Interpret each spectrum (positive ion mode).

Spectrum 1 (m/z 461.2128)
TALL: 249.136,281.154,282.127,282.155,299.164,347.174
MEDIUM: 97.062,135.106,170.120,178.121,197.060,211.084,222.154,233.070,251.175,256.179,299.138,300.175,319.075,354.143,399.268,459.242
Precursor loses C6H10O5 to 299.164, C6H12O6 to 281.154. No formula scored well. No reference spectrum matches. It comes off at 3.6 min.

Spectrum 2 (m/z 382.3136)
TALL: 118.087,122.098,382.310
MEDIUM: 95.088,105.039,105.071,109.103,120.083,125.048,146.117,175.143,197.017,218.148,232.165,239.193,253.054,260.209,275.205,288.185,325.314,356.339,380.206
Composition C26H40NO+; not identified further. A better scan would help confirm this. Some main peaks are unassigned, so the spectrum may be mixed. It comes off at 7.5 min.

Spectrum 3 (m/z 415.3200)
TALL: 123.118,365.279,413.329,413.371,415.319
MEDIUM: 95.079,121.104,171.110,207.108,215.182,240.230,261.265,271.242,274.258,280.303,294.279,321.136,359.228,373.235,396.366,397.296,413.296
Ion formula probably C27H43O3+. This ion alone may not settle the call. Some main peaks are unassigned, so the spectrum may be mixed. It comes off at 8.8 min.

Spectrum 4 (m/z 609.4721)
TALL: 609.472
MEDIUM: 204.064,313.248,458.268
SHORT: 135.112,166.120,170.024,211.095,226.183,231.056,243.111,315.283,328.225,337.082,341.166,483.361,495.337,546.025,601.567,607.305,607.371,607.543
Ion formula probably C34H66NaO7+. This ion alone may not settle the call. It comes off at 9.7 min.

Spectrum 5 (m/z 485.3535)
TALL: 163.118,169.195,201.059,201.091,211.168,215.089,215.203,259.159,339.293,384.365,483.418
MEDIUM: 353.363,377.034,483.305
Ion formula probably C31H50O2P+. Possibly formed in the source. It comes off at 9.0 min.

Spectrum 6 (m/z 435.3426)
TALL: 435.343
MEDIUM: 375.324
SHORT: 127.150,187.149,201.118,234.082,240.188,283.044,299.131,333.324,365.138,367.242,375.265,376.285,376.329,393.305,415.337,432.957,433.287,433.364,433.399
Precursor loses HF to 415.337, C2H4O2 to 375.324. By mass alone: 127.150 C9H19+. No formula scored well. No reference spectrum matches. It comes off at 8.9 min.

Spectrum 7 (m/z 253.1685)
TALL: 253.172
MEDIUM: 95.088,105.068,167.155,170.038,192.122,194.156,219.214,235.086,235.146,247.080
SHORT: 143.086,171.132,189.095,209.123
By mass alone: 167.155 C10H19N2+, 143.086 C11H11+. No formula scored well. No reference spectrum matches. It comes off at 3.6 min.

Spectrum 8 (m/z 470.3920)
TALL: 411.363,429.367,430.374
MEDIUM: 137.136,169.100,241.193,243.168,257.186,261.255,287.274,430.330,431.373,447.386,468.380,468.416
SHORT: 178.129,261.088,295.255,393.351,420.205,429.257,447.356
Candidate ion formulas, none certain: C26H52N3O4+ 0.41. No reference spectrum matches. It comes off at 8.9 min.

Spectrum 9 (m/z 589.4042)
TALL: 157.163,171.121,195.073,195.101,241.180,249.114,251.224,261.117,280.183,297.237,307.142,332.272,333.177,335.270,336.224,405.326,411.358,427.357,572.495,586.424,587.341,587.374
Precursor loses C6H10O5 to 427.357. No formula scored well. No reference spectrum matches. It comes off at 8.5 min.

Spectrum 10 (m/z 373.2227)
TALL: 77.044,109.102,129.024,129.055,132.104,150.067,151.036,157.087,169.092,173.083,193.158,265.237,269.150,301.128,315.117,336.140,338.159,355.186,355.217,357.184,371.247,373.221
Precursor loses C6H12O6 to 193.158. Ion formula probably C19H33O7+. This ion alone may not settle the call. Some main peaks are unassigned, so the spectrum may be mixed. It comes off at 4.0 min.

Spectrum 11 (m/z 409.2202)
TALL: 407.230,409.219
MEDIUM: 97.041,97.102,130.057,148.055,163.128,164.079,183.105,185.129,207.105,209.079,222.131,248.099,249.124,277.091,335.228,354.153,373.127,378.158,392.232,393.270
By mass alone: 97.102 C7H13+, 97.041 C4H5N2O+. No formula scored well. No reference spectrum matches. It comes off at 5.3 min.

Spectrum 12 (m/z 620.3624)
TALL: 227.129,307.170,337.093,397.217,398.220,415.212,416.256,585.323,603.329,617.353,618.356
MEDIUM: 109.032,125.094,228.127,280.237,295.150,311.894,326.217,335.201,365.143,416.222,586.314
Precursor loses H2O + NH3 to 585.323. Composition C30H54NO12+; not identified further. A better scan would help confirm this. It comes off at 5.3 min.

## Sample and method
Organism or sample type: Homo sapiens
MS platform: maXis
Study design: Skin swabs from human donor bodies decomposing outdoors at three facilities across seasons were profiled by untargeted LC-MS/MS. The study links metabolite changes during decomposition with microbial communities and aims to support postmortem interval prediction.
Extract: 80% methanol
Treatment: decomposition of donor body outdoors
Clinical group: deceased
Material: skin swab
Method: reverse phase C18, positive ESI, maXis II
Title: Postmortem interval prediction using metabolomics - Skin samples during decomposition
